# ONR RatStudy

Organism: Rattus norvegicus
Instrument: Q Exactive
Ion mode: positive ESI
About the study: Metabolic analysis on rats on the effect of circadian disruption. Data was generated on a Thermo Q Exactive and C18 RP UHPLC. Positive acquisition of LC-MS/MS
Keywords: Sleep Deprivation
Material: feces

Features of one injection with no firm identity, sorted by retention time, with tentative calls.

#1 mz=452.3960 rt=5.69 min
STRONG, >25%: 89.060, 133.086, 239.149 [C10H23O6+]. MEDIUM, 5-25%: 57.070 [C4H9+], 71.086 [C5H11+], 85.101 [C6H13+], 177.112, 435.368 [C24H51O6+ (loss of NH3)]. WEAK, <5%: 151.097 [C6H15O4+], 447.347.
Result: Likely CCCCCCCCCCCCCCOCCOCCOCCOCCOCCO or a close isomer (C24H50O6, [M+NH4]+). (p = 0.73).
Possible structures for C24H50O6 [M+NH4]+ (probability): 73% CCCCCCCCCCCCCCOCCOCCOCCOCCOCCO; 27% other

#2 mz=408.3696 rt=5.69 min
STRONG, >25%: 89.060, 133.086, 195.123 [C8H19O5+]. MEDIUM, 5-25%: 57.070 [C4H9+], 71.086 [C5H11+], 85.101 [C6H13+], 107.070 [C4H11O3+], 151.096 [C6H15O4+], 177.112, 391.342 [C22H47O5+ (loss of NH3)].
Result: Tentatively 2-[2-[2-(2-tetradecoxyethoxy)ethoxy]ethoxy]ethanol, CCCCCCCCCCCCCCOCCOCCOCCOCCO or a related isomer (C22H46O5, [M+NH4]+). (p = 0.62).
Possible structures for C22H46O5 [M+NH4]+ (probability): 62% 2-[2-[2-(2-tetradecoxyethoxy)ethoxy]ethoxy]ethanol, CCCCCCCCCCCCCCOCCOCCOCCOCCO; 38% other

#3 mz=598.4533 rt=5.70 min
STRONG, >25%: 57.070 [C4H9+], 71.086 [C5H11+], 73.029 [C3H5O2+], 89.060 [C4H9O2+], 133.086 [C6H13O3+], 180.102 [C10H14NO2+]. MEDIUM, 5-25%: 85.101 [C6H13+], 87.044 [C4H7O2+], 177.112 [C8H17O4+], 181.105.
Result: The ion is C30H64NO10+. This scan alone may not settle the call. (p = 0.96)

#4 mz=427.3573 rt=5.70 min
STRONG, >25%: 69.070 [C5H9+], 165.091 [C10H13O2+]. MEDIUM, 5-25%: 83.086 [C6H11+], 97.101 [C7H13+], 149.096 [C10H13O+], 163.112 [C11H15O+], 166.094, 177.091 [C11H13O2+], 191.107 [C12H15O2+], 205.122 [C13H17O2+].
Result: Ion C29H47O2+, likely [M+H]+ of C29H46O2; structure open. Likely class: Prenol lipids. (p = 0.84).
Possible structures for C29H46O2 [M+H]+ (probability): 49% CC(C)=CCCC(C)=CCCC(C)CCCC1(C)CCc2c(C)c(O)c(C)c(C)c2O1; 51% other

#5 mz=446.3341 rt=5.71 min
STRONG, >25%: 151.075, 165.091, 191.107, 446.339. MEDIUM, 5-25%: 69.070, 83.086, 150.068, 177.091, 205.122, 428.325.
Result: Precursor loses H2O to 428.325. Low-mass fragments fit 83.086 C6H11+, 69.070 C5H9+.

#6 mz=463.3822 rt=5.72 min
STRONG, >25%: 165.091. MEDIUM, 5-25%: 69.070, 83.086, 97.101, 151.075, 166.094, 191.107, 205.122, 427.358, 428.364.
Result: Low-mass fragments fit 97.101 C7H13+, 83.086 C6H11+, 69.070 C5H9+.

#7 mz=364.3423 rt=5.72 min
STRONG, >25%: 57.070 [C4H9+], 71.086 [C5H11+], 89.060, 151.097 [C6H15O4+]. MEDIUM, 5-25%: 73.029 [C3H5O2+], 85.101 [C6H13+], 107.070 [C4H11O3+], 133.086, 347.316 [C20H43O4+ (loss of NH3)]. WEAK, <5%: 152.100.
Result: Likely 2-[2-(2-tetradecoxyethoxy)ethoxy]ethanol, CCCCCCCCCCCCCCOCCOCCOCCO or a close isomer (C20H42O4, [M+NH4]+). (p = 0.70).
Possible structures for C20H42O4 [M+NH4]+ (probability): 70% 2-[2-(2-tetradecoxyethoxy)ethoxy]ethanol, CCCCCCCCCCCCCCOCCOCCOCCO; 30% other

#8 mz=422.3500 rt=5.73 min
STRONG, >25%: 57.070 [C4H9+], 71.086 [C5H11+], 73.029 [C3H5O2+], 81.070 [C6H9+], 89.060, 95.086 [C7H11+], 109.101 [C8H13+], 133.086, 195.123 [C8H19O5+]. MEDIUM, 5-25%: 121.101.
Result: Ion C22H48NO6+, likely [M+NH4]+ of C22H44O6; structure open. This scan alone may not settle the call. (p = 0.81)

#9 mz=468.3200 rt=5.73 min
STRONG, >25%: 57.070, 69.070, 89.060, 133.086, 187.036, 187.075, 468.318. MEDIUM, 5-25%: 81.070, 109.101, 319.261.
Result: Low-mass fragments fit 109.101 C8H13+, 89.060 C4H9O2+, 81.070 C6H9+, 69.070 C5H9+, 57.070 C4H9+. Possible markers: 89.060 (polyethylene glycol unit).

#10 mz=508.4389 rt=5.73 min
STRONG, >25%: 141.073, 165.091 [C10H13O2+]. MEDIUM, 5-25%: 69.070 [C5H9+], 81.070 [C6H9+], 109.101 [C8H13+], 143.089, 166.094, 205.122 [C13H17O2+], 427.358 [C29H47O2+ (loss of C2H11NO2)], 445.368 [C29H49O3+ (loss of C2H9NO)].
Result: Best ion formula, uncertain: C31H58NO4+. This scan alone may not settle the call. (p = 0.81)

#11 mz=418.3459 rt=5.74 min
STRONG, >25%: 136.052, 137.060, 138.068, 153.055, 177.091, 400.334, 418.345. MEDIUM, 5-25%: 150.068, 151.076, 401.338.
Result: Precursor loses H2O to 400.334.

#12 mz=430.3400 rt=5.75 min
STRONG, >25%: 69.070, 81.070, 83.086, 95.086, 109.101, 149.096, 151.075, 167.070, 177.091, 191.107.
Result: Best ion formula, uncertain: C28H45O3+. What was isolated is the M+1 isotope of that ion. (p = 0.56)

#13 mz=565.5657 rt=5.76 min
STRONG, >25%: 281.294 [C18H37N2+], 282.278 [C18H36NO+], 299.305 [C18H39N2O+], 309.326 [C20H41N2+], 310.309 [C20H40NO+]. MEDIUM, 5-25%: 89.060, 133.086, 283.283, 311.313, 327.337 [C20H43N2O+].
Result: Likely N-[2-(hexadecanoylamino)ethyl]octadecanamide, CCCCCCCCCCCCCCCCCC(=O)NCCNC(=O)CCCCCCCCCCCCCCC or a close isomer (C36H72N2O2, [M+H]+). (p = 0.72).
Possible structures for C36H72N2O2 [M+H]+ (probability): 72% N-[2-(hexadecanoylamino)ethyl]octadecanamide, CCCCCCCCCCCCCCCCCC(=O)NCCNC(=O)CCCCCCCCCCCCCCC; 28% other

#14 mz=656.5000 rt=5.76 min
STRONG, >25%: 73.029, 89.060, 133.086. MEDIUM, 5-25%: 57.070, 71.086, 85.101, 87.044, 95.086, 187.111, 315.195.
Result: Low-mass fragments fit 95.086 C7H11+, 89.060 C4H9O2+, 87.044 C4H7O2+, 85.101 C6H13+, 73.029 C3H5O2+, 71.086 C5H11+, 57.070 C4H9+. Possible markers: 89.060 (polyethylene glycol unit).

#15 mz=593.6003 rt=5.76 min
STRONG, >25%: 309.326 [C20H41N2+], 310.309 [C20H40NO+], 327.337 [C20H43N2O+]. MEDIUM, 5-25%: 73.029 [C3H5O2+], 89.060, 180.102, 311.313, 593.597 [precursor]. WEAK, <5%: 81.070 [C6H9+], 328.342.
Result: Likely CCCCCCCCCCCCCCCCCC(=O)NCCNC(=O)CCCCCCCCCCCCCCCCC or a close isomer (C38H76N2O2, [M+H]+). (p = 0.73).
Possible structures for C38H76N2O2 [M+H]+ (probability): 73% CCCCCCCCCCCCCCCCCC(=O)NCCNC(=O)CCCCCCCCCCCCCCCCC; 27% other

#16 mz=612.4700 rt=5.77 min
STRONG, >25%: 57.071 [C4H9+], 71.086 [C5H11+], 73.029 [C3H5O2+], 89.060 [C4H9O2+], 133.086 [C6H13O3+]. MEDIUM, 5-25%: 85.101 [C6H13+], 187.111 [C13H15O+], 282.278 [C18H36NO+], 310.310 [C20H40NO+], 311.313.
Result: The ion is C31H66NO10+. This scan alone may not settle the call. (p = 0.95)

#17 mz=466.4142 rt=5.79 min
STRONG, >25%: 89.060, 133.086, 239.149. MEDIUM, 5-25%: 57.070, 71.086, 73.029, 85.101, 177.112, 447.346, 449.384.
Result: Low-mass fragments fit 89.060 C4H9O2+, 85.101 C6H13+, 73.029 C3H5O2+, 71.086 C5H11+, 57.070 C4H9+. Possible markers: 89.060 (polyethylene glycol unit).

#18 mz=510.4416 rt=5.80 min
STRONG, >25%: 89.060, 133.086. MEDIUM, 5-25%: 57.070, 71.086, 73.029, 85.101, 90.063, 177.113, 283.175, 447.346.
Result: Low-mass fragments fit 89.060 C4H9O2+, 85.101 C6H13+, 73.029 C3H5O2+, 71.086 C5H11+, 57.070 C4H9+. Possible markers: 89.060 (polyethylene glycol unit).

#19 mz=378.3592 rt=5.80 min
STRONG, >25%: 57.070 [C4H9+], 71.086 [C5H11+], 89.060, 133.086, 151.097 [C6H15O4+]. MEDIUM, 5-25%: 73.029 [C3H5O2+], 85.101 [C6H13+], 107.070 [C4H11O3+], 361.333 [C21H45O4+ (loss of NH3)]. WEAK, <5%: 90.063.
Result: Likely 2-[2-(2-pentadecoxyethoxy)ethoxy]ethanol, CCCCCCCCCCCCCCCOCCOCCOCCO or a close isomer (C21H44O4, [M+NH4]+). (p = 0.70).
Possible structures for C21H44O4 [M+NH4]+ (probability): 70% 2-[2-(2-pentadecoxyethoxy)ethoxy]ethanol, CCCCCCCCCCCCCCCOCCOCCOCCO; 30% other

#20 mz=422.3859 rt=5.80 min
STRONG, >25%: 71.086 [C5H11+], 89.060, 133.086, 195.123 [C8H19O5+]. MEDIUM, 5-25%: 57.070 [C4H9+], 73.029 [C3H5O2+], 85.101 [C6H13+], 95.086 [C7H11+], 177.112, 405.358 [C23H49O5+ (loss of NH3)].
Result: Ion C23H52NO5+, likely [M+NH4]+ of C23H48O5; structure open. This scan alone may not settle the call. (p = 0.72).
Possible structures for C23H48O5 [M+NH4]+ (probability): 34% 2-[2-[2-(2-pentadecoxyethoxy)ethoxy]ethoxy]ethanol, CCCCCCCCCCCCCCCOCCOCCOCCOCCO; 66% other

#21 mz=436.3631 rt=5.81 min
STRONG, >25%: 71.086 [C5H11+], 73.029 [C3H5O2+], 89.060, 133.086, 195.123 [C8H19O5+]. MEDIUM, 5-25%: 57.070 [C4H9+], 85.101 [C6H13+], 223.118 [C9H19O6+], 391.343 [C22H47O5+ (loss of CH3NO)], 417.360.
Result: Ion C23H50NO6+, likely [M+NH4]+ of C23H46O6; structure open. (p = 0.90).
Possible structures for C23H46O6 [M+NH4]+ (probability): 21% CCCCCCCCCCCCCCOCCOCCOCCOCCOC=O (in silico); 79% other

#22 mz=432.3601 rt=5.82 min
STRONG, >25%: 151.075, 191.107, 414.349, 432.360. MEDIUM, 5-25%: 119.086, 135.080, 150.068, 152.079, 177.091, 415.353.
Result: Ranked ion formulas (unconfirmed): C26H46N3O2+, score 0.57. If right, neutral C26H45N3O2, [M+H]+. If C26H46N3O2+: fragments: 414.349 C26H44N3O+, 191.107 C12H15O2+, 177.091 C11H13O2+, 151.075 C9H11O2+, 135.080 C9H11O+, 119.086 C9H11+. Precursor loses H2O to 414.349.

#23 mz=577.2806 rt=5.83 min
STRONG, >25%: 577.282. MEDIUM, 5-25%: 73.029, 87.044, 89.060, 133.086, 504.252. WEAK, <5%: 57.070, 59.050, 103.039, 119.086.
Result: Ranked ion formulas (unconfirmed): C34H41O8+, score 0.27. Low-mass fragments fit 119.086 C9H11+, 103.039 C4H7O3+, 89.060 C4H9O2+, 87.044 C4H7O2+, 73.029 C3H5O2+, 59.050 C3H7O+, 57.070 C4H9+. Possible markers: 89.060 (polyethylene glycol unit).

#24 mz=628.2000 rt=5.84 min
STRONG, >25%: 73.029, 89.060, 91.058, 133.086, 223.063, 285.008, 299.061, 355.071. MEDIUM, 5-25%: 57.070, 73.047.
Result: Likely siloxane background ion. This scan alone may not settle the call. (p = 0.93)

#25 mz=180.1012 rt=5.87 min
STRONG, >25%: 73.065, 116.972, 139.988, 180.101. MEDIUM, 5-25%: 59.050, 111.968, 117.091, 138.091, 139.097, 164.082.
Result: Best ion formula, uncertain: C10H14NO2+. The call may need more than this one scan.

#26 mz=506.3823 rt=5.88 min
STRONG, >25%: 167.070 [C9H11O3+], 415.320 [C27H43O3+ (loss of C3H9NO2)], 443.316 [C28H43O4+ (loss of C2H9NO)]. MEDIUM, 5-25%: 69.070 [C5H9+], 81.070 [C6H9+], 95.086 [C7H11+], 97.101 [C7H13+], 109.101 [C8H13+], 425.304 [C28H41O3+ (loss of C2H11NO2)], 444.318.
Result: Best ion formula, uncertain: C30H52NO5+. (p = 0.78)

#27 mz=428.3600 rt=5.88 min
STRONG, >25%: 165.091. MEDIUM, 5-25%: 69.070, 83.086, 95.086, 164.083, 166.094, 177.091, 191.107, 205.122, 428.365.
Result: Low-mass fragments fit 95.086 C7H11+, 83.086 C6H11+, 69.070 C5H9+.

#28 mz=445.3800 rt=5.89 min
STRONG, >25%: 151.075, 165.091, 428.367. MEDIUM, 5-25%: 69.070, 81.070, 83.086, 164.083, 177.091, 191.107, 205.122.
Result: Low-mass fragments fit 83.086 C6H11+, 81.070 C6H9+, 69.070 C5H9+.

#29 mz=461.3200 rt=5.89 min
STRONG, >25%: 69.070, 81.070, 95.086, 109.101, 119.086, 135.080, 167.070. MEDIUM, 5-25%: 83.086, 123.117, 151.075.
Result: Ranked ion formulas (unconfirmed): C23H45N2O7+, score 0.27. Low-mass fragments fit 123.117 C9H15+, 119.086 C9H11+, 109.101 C8H13+, 95.086 C7H11+, 83.086 C6H11+, 81.070 C6H9+, 69.070 C5H9+.

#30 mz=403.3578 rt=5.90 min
STRONG, >25%: 385.347 [C27H45O+ (loss of H2O)], 386.350. MEDIUM, 5-25%: 81.070 [C6H9+], 95.086 [C7H11+], 109.101 [C8H13+], 121.101, 129.018, 135.117 [C10H15+], 147.117 [C11H15+], 367.336 [C27H43+ (loss of 2 H2O)].
Result: Best ion formula, uncertain: C27H47O2+. (p = 0.76).
Possible structures for C27H46O2 [M+H]+ (probability): 27% 7alpha-Hydroxycholesterol, CC(C)CCCC(C)C1CCC2C3C(O)C=C4CC(O)CCC4(C)C3CCC12C; 13% CC(C)CCCC(C)C1CCC2(O)C3CC=C4CC(O)CCC4(C)C3CCC12C; 8% 5Alpha-Cholestan-3Beta-Ol-6-One, CC(C)CCCC(C)C1CCC2C3CC(=O)C4CC(O)CCC4(C)C3CCC12C; 5% CCCCCCCCC1CCC2C3CC(=O)C4CC(O)CCC4(C)C3CCC12C; 3% 5a-hydroxy-6-ketocholestane, CC(C)CCCC(C)C1CCC2C3CC(=O)C4(O)CCCCC4(C)C3CCC12C; 44% other

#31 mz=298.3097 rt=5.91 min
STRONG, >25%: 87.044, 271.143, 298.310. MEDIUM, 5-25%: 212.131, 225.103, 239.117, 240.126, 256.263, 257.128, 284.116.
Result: Best ion formula, uncertain: C19H40NO+. This scan alone may not settle the call. Much of the strong signal is not assigned to this ion.

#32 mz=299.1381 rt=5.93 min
STRONG, >25%: 89.060, 299.138 [precursor]. MEDIUM, 5-25%: 87.044 [C4H7O2+], 103.039 [C4H7O3+ (loss of C13H12N2)], 133.086, 177.112, 271.143 [C16H19N2O2+ (loss of CO)], 283.174. WEAK, <5%: 71.086 [C5H11+], 73.029 [C3H5O2+].
Result: Ion C17H19N2O3+, likely [M+H]+ of C17H18N2O3; structure open. This scan alone may not settle the call. (p = 0.81)

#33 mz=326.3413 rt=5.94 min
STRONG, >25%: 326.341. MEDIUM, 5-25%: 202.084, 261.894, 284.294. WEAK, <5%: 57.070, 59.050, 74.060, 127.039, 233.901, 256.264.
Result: The ion is C21H44NO+. This scan alone may not settle the call.

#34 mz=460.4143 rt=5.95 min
STRONG, >25%: 81.070 [C6H9+], 95.086 [C7H11+], 109.101 [C8H13+], 119.086 [C9H11+], 165.091 [C10H13O2+], 397.347 [C28H45O+ (loss of C2H9NO)]. MEDIUM, 5-25%: 107.086 [C8H11+], 121.101, 135.080 [C9H11O+], 398.350.
Result: Ion C30H54NO2+, likely [M+NH4]+ of C30H50O2; structure open. (p = 0.78)
